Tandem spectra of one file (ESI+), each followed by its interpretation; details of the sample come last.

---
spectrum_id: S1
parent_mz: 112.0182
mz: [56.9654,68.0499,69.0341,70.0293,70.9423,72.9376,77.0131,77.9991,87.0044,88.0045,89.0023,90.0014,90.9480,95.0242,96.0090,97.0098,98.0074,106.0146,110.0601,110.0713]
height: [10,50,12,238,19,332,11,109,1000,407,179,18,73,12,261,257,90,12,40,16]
No formula scored well. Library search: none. RT = 385 s

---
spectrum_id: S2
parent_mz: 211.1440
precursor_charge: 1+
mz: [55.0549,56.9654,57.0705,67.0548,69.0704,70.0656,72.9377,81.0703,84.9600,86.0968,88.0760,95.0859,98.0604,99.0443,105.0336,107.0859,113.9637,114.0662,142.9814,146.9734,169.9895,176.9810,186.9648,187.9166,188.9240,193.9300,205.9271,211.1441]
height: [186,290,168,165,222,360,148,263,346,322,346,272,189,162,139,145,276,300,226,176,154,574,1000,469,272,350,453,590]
Ion formula probably C11H19N2O2+. A better scan would help confirm this. Much of the strong signal is not assigned to this ion. RT = 385 s

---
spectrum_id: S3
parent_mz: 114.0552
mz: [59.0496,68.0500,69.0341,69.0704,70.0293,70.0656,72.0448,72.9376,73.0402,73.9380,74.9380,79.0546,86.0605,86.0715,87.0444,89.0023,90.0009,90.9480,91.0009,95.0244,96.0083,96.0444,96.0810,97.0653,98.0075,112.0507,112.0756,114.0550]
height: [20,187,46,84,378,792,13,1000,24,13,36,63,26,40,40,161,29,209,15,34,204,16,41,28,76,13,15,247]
Ion C5H8NO2+, likely [M+H]+ of C5H7NO2; structure open. RT = 385 s

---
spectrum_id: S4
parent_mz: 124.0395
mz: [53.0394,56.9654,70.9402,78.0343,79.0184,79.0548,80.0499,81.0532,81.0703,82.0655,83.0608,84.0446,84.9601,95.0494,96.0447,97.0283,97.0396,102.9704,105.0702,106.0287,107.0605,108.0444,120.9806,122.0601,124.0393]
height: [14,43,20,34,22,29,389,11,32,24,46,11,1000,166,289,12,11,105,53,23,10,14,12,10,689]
Ion formula C6H6NO2+; adduct and structure open. RT = 385 s

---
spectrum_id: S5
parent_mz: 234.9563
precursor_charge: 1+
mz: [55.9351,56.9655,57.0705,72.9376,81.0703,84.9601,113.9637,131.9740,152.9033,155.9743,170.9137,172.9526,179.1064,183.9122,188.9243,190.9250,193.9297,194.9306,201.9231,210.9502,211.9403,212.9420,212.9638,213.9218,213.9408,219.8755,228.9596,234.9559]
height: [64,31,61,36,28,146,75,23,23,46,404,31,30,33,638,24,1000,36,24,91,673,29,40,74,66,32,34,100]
Likely inorganic or metal-containing ion. RT = 385 s

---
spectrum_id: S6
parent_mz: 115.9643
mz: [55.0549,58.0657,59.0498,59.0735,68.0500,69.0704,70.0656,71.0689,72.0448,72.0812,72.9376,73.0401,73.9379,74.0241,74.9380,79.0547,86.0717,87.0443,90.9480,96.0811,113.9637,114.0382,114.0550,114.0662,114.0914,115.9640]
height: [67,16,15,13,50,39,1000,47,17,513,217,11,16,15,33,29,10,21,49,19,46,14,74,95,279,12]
No formula scored well. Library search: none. RT = 385 s

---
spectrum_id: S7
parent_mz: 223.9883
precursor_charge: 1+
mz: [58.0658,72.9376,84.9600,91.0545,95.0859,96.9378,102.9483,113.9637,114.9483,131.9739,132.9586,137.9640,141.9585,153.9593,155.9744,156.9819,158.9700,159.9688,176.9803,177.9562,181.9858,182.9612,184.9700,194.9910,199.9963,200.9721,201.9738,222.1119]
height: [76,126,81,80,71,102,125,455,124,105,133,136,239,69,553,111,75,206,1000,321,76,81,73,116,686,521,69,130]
Likely inorganic or metal-containing ion. A better scan would help confirm this. RT = 384 s

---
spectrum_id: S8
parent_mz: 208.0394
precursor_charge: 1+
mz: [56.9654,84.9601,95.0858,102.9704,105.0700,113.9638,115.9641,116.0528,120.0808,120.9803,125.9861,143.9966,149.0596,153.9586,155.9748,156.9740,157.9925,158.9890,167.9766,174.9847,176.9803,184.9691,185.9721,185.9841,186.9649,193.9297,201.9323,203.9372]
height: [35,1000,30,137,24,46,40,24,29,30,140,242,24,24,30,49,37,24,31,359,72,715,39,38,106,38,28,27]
Likely inorganic or metal-containing ion. RT = 384 s

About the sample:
Organism: Mus musculus
Instrument: Q Exactive Plus
Sample metadata: method: C8 column, positive mode, Q Exactive Plus; strain: C3H/HeJ; time: 17 days after infection; material: oesophagus; health: acute Chagas disease; treatment: infected, carnitine
Project: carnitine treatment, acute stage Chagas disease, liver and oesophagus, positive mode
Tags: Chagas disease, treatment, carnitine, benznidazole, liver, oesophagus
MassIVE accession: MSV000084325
